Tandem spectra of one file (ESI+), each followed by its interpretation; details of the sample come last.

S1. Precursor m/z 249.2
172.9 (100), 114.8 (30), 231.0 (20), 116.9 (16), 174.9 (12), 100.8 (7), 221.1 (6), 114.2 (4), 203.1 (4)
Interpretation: Tentative composition C13H29O4+. This spectrum alone may not be enough to confirm it. RT = 2987 s Collision energy 35.

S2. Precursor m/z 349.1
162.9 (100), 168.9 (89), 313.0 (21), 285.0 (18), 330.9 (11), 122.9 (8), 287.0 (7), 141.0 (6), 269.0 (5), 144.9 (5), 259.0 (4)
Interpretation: Tentative composition C10H14N4O8P+. This spectrum alone may not be enough to confirm it. RT = 3002 s Collision energy 35.

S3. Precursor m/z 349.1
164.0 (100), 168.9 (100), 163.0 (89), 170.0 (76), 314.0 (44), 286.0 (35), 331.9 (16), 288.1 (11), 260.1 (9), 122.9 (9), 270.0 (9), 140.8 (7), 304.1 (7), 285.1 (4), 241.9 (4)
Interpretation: Tentative composition C10H14N4O8P+. This spectrum alone may not be enough to confirm it. RT = 2946 s Collision energy 35.

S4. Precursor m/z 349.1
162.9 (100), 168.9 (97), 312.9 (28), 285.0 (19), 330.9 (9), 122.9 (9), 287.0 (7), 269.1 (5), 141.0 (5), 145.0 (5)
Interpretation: Tentative composition C10H14N4O8P+. This spectrum alone may not be enough to confirm it. RT = 2945 s Collision energy 35.

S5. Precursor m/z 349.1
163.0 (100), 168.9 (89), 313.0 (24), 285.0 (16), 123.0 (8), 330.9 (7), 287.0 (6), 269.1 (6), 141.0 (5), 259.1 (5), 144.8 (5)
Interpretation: Tentative composition C10H14N4O8P+. This spectrum alone may not be enough to confirm it. RT = 2940 s Collision energy 35.

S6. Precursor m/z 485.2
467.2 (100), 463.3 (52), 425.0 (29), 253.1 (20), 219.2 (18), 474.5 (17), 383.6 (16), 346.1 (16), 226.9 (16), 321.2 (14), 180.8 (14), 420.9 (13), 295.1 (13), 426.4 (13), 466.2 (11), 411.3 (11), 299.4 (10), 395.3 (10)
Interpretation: Tentative composition C24H37O10+. This spectrum alone may not be enough to confirm it. RT = 2969 s Collision energy 35.

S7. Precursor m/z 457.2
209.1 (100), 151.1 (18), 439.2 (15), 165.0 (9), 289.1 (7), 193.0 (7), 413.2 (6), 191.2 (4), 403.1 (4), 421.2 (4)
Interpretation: Tentative composition C22H33O10+. This spectrum alone may not be enough to confirm it. RT = 2956 s Collision energy 35.

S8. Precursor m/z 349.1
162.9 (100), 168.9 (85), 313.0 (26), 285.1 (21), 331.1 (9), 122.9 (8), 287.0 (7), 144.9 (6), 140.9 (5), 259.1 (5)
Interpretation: Tentative composition C10H14N4O8P+. This spectrum alone may not be enough to confirm it. RT = 2977 s Collision energy 35.

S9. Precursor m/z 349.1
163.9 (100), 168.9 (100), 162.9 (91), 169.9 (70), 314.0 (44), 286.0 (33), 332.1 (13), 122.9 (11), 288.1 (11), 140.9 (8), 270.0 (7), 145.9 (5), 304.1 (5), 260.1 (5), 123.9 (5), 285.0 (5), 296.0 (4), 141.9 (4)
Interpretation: Tentative composition C10H14N4O8P+. This spectrum alone may not be enough to confirm it. RT = 2936 s Collision energy 35.

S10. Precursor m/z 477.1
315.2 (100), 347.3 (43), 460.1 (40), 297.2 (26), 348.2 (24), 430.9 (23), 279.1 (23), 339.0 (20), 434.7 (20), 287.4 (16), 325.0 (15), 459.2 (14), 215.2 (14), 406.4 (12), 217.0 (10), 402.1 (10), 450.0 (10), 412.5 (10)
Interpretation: Tentative composition C23H25O11+. This spectrum alone may not be enough to confirm it. RT = 2929 s Collision energy 35.

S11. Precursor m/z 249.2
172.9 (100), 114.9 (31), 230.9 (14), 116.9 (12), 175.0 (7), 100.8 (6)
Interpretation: Tentative composition C13H29O4+. This spectrum alone may not be enough to confirm it. RT = 2984 s Collision energy 35.

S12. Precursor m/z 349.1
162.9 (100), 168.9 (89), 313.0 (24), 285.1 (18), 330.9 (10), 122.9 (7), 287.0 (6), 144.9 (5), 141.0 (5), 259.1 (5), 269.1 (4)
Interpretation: Tentative composition C10H14N4O8P+. This spectrum alone may not be enough to confirm it. RT = 2999 s Collision energy 35.

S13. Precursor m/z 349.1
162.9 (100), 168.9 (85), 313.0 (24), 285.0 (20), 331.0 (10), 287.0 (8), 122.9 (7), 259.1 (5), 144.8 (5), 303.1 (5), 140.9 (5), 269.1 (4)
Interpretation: Tentative composition C10H14N4O8P+. This spectrum alone may not be enough to confirm it. RT = 2973 s Collision energy 35.

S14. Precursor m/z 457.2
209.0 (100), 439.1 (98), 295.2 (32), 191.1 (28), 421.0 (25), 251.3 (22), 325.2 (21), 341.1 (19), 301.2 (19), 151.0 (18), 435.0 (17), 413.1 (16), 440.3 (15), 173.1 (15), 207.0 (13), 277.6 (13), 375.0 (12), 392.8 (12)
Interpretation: Tentative composition C22H33O10+. This spectrum alone may not be enough to confirm it. RT = 3000 s Collision energy 35.

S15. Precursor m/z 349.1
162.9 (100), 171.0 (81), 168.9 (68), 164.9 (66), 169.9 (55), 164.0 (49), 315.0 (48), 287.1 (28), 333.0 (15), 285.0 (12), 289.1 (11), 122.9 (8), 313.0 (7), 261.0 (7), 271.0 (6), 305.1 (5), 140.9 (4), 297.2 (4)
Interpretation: Tentative composition C10H14N4O8P+. This spectrum alone may not be enough to confirm it. RT = 2929 s Collision energy 35.

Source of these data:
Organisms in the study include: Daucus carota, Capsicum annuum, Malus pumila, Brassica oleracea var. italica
Acquired on: LTQ-FT (Thermo Fisher Scientific)
Run details: tissue: root; organism: Daucus carota; isolate: KDRI2022_SE62_KP004
Study: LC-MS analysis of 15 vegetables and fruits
